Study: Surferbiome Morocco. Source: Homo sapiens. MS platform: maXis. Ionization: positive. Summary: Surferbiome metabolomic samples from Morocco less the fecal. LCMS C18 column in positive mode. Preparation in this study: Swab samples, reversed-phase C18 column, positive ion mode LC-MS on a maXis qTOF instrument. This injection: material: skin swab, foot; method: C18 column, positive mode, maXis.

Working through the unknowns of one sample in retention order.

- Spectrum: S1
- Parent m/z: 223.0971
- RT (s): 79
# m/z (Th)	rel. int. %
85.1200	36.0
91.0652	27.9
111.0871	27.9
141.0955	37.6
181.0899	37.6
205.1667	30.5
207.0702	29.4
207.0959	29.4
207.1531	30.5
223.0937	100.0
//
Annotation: Best ion formula, uncertain: C10H16NaO4+. Another ion of the same compound would help confirm this. Some main peaks are unassigned, so the spectrum may be mixed.

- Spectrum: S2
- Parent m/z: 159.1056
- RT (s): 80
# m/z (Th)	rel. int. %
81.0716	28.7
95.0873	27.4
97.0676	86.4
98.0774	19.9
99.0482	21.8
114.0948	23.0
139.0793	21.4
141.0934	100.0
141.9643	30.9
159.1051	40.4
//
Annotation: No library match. No formula scored well. Low-mass fragments fit 95.0873 C7H11+.

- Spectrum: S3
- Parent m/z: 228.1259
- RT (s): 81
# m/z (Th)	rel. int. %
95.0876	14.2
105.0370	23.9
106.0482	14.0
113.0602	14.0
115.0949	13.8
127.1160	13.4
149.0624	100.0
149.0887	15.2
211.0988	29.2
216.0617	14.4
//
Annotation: The ion is C11H18NO4+. A better scan would help confirm this.

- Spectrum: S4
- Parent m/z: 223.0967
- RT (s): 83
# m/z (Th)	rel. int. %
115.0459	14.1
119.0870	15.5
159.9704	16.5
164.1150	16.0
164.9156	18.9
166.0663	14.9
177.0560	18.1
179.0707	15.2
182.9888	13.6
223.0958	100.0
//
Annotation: Best ion formula, uncertain: C10H16NaO4+. Another ion of the same compound would help confirm this.

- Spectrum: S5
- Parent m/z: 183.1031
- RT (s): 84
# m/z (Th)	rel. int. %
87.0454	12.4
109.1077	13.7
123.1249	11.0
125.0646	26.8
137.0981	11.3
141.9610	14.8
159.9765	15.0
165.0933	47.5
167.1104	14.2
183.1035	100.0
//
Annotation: The ion is C10H15O3+. Possibly formed in the source.

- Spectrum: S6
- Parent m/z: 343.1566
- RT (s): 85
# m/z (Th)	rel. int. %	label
91.0575	5.9
105.0375	22.8
111.0451	4.9	C6H7O2+
163.0785	100.0	C10H11O2+
164.0789	11.5
181.0443	5.0
211.0420	4.9	C13H7O3+
212.9870	5.1
232.0609	5.4
257.0676	5.4
//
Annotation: Tentatively Di(propylene glycol) dibenzoate, CC(COCC(C)OC(=O)c1ccccc1)OC(=O)c1ccccc1 (C20H22O5, [M+H]+). Estimated probability 0.63.
Candidates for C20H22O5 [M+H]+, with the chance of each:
Di(propylene glycol) dibenzoate, CC(COCC(C)OC(=O)c1ccccc1)OC(=O)c1ccccc1 (0.63)
2-(2-benzoyloxypropoxy)propyl benzoate, CC(COC(=O)c1ccccc1)OCC(C)OC(=O)c1ccccc1 (0.09)
3-(3-benzoyloxypropoxy)propyl benzoate, O=C(OCCCOCCCOC(=O)c1ccccc1)c1ccccc1 (0.05)
something else (0.23)

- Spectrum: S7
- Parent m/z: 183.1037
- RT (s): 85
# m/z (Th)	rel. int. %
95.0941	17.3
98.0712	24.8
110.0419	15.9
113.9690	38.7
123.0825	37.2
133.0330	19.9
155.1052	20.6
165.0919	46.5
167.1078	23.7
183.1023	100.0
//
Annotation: Best ion formula, uncertain: C10H15O3+. Possibly formed in the source.

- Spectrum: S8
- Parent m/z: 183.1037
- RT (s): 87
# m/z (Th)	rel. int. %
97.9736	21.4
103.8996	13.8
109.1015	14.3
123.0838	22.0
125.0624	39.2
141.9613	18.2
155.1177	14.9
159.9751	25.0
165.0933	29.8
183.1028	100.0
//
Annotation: Best ion formula, uncertain: C10H15O3+. Possibly formed in the source.

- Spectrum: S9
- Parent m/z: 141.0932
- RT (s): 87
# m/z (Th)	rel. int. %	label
81.0723	37.2	C6H9+
95.0877	45.9	C7H11+
97.0656	60.5	C6H9O+
113.0986	35.2	C7H13O+
114.0651	17.7
117.0394	16.1
121.9763	17.7
123.0456	20.0
123.0841	54.9
141.0931	100.0	precursor
//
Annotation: The ion is C8H13O2+. A better scan would help confirm this. Estimated probability 0.97.

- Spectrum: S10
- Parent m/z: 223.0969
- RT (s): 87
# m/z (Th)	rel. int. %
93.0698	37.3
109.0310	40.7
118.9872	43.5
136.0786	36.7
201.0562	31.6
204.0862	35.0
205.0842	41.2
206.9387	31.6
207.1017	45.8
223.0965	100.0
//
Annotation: Best ion formula, uncertain: C12H15O4+. A better scan would help confirm this.

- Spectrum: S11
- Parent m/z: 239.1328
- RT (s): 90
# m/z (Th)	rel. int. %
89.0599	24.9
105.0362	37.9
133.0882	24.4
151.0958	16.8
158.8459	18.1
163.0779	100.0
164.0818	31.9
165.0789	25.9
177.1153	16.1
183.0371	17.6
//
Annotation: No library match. No formula scored well. Low-mass fragments fit 89.0599 C4H9O2+. Often a marker: 89.0599 (polyethylene glycol unit); isomers are possible.

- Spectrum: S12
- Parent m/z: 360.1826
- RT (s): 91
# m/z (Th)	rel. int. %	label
91.0594	6.5
105.0352	23.0	C7H5O+
106.0400	6.9
160.1186	5.9
162.8974	7.4
163.0781	100.0	C10H11O2+
164.0819	18.3
251.0511	6.2
340.3137	6.5
343.1558	7.2	C20H23O5+
//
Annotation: Best ion formula, uncertain: C20H26NO5+. Estimated probability 0.87.

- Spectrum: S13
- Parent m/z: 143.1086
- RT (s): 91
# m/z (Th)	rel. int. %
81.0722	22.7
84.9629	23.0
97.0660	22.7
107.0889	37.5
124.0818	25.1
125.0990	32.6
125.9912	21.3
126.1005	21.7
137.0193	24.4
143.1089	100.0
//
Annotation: Best ion formula, uncertain: C8H15O2+.

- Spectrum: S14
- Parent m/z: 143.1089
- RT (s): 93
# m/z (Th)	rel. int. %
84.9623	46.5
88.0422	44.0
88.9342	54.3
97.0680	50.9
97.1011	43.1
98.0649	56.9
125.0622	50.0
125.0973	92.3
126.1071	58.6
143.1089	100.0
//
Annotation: Best ion formula, uncertain: C8H15O2+. Some main peaks are unassigned, so the spectrum may be mixed.

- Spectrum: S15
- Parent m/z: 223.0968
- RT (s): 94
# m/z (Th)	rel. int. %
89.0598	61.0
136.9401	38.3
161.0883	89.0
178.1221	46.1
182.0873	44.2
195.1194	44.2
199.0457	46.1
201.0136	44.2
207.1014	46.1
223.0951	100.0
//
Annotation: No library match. No formula scored well. Low-mass fragments fit 89.0598 C4H9O2+. Often a marker: 89.0598 (polyethylene glycol unit); isomers are possible.

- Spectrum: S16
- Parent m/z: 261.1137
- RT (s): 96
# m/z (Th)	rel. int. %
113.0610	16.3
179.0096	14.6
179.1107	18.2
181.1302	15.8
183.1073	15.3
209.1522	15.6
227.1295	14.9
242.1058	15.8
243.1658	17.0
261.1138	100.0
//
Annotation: Best ion formula, uncertain: C13H18NaO4+. Another ion of the same compound would help confirm this. Some main peaks are unassigned, so the spectrum may be mixed.

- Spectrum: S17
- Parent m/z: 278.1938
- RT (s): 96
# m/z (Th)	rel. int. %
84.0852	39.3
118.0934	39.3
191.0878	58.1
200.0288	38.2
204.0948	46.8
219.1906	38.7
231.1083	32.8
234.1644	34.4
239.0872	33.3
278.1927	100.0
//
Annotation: Best ion formula, uncertain: C20H24N+. A better scan would help confirm this. Some main peaks are unassigned, so the spectrum may be mixed.

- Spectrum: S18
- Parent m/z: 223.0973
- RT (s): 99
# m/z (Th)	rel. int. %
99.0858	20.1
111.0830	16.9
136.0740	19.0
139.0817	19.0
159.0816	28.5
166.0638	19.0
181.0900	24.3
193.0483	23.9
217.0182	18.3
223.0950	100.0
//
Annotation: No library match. No formula scored well. Precursor loses CH2O2 + H2O to 159.0816. Low-mass fragments fit 111.0830 C7H11O+.

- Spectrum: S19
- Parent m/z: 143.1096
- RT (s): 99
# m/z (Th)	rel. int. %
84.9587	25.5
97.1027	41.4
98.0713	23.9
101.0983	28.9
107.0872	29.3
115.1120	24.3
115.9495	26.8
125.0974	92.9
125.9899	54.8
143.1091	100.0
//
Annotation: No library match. No formula scored well. Precursor loses C2H2O to 101.0983. Low-mass fragments fit 101.0983 C6H13O+, 97.1027 C7H13+.

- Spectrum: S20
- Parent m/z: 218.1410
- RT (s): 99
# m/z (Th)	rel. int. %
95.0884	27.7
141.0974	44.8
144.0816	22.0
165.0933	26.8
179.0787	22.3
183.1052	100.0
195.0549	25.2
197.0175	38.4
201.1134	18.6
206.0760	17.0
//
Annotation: Best ion formula, uncertain: C10H20NO4+. Some main peaks are unassigned, so the spectrum may be mixed.

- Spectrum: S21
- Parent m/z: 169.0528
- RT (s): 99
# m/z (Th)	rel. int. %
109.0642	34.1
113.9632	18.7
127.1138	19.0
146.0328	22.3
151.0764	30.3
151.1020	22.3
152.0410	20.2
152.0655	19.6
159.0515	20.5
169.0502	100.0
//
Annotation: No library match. No formula scored well.

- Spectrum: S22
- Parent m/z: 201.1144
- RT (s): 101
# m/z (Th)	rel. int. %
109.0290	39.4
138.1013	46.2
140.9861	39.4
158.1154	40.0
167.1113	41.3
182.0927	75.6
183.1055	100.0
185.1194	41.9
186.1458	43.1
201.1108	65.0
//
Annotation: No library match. No formula scored well. Precursor loses H2O to 183.1055.

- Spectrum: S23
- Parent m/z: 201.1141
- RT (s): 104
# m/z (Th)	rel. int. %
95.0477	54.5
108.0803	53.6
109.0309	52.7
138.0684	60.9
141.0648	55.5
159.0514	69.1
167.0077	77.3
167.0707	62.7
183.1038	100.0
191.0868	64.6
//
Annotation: Best ion formula, uncertain: C10H17O4+.

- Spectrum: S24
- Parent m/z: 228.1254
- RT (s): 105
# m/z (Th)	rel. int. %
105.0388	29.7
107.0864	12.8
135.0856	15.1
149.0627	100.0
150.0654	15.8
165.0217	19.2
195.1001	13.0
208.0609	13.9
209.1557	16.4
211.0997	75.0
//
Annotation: Best ion formula, uncertain: C11H18NO4+. Some main peaks are unassigned, so the spectrum may be mixed.

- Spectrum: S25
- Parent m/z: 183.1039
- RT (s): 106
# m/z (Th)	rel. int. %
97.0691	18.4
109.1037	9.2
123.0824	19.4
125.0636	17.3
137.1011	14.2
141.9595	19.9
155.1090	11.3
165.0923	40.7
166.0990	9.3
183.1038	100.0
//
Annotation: Best ion formula, uncertain: C10H15O3+.

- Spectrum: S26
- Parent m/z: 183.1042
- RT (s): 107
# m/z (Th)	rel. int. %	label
95.0865	11.8	C7H11+
99.0471	12.7
123.0860	15.3
125.0621	51.4	C7H9O2+
137.0965	13.3	C9H13O+
147.0838	11.3
148.0865	9.5
159.9731	19.2
165.0941	38.2	C10H13O2+
183.1044	100.0	precursor
//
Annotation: Best ion formula, uncertain: C10H15O3+. Estimated probability 0.78.

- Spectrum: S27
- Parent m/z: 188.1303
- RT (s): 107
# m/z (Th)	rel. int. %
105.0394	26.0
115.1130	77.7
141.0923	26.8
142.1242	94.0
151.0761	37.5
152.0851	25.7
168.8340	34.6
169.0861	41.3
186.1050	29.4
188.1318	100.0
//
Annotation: Likely formula C9H17NO3 ([M+H]+, ion C9H18NO3+). Some main peaks are unassigned, so the spectrum may be mixed.

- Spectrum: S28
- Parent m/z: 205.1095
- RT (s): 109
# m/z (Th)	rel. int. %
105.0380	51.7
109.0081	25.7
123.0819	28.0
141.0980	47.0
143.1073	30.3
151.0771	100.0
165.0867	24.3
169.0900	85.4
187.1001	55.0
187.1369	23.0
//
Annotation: Best ion formula, uncertain: C9H17O5+. A better scan would help confirm this. Some main peaks are unassigned, so the spectrum may be mixed.

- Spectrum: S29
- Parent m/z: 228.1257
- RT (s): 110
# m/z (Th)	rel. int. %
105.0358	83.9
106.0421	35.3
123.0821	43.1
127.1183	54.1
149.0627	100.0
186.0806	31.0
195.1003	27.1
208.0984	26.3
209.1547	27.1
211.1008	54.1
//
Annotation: Best ion formula, uncertain: C11H18NO4+. A better scan would help confirm this. Some main peaks are unassigned, so the spectrum may be mixed.

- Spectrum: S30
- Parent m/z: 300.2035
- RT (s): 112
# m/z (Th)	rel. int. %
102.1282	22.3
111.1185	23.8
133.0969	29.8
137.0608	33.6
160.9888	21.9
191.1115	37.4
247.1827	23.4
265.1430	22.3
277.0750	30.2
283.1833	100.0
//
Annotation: Best ion formula, uncertain: C12H30NO7+. A better scan would help confirm this. Some main peaks are unassigned, so the spectrum may be mixed.

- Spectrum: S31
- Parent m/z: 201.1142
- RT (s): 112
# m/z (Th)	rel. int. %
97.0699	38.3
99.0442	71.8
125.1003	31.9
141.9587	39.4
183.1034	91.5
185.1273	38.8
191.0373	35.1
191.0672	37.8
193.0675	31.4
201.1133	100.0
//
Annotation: Best ion formula, uncertain: C10H17O4+. Some main peaks are unassigned, so the spectrum may be mixed.

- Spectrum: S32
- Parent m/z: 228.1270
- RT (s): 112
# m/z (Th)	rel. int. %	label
99.0600	8.6
105.0366	9.7
107.0906	9.5
127.1160	15.2
149.0609	100.0	C9H9O2+
149.0993	10.1
150.0686	16.4
197.0569	10.3
211.0968	39.6	C11H15O4+
213.1003	8.9
//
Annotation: The ion is C11H18NO4+. A better scan would help confirm this. Estimated probability 0.93.

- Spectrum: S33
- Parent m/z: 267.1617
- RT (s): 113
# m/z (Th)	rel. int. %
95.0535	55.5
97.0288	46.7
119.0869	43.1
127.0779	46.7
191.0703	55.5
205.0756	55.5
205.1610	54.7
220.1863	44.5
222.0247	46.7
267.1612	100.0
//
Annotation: Best ion formula, uncertain: C15H23O4+. A better scan would help confirm this. Some main peaks are unassigned, so the spectrum may be mixed.

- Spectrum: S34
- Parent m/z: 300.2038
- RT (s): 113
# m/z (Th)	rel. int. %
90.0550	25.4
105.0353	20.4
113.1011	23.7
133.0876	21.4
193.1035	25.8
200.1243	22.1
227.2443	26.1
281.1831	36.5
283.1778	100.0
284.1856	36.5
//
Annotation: Best ion formula, uncertain: C12H30NO7+. A better scan would help confirm this. Some main peaks are unassigned, so the spectrum may be mixed.
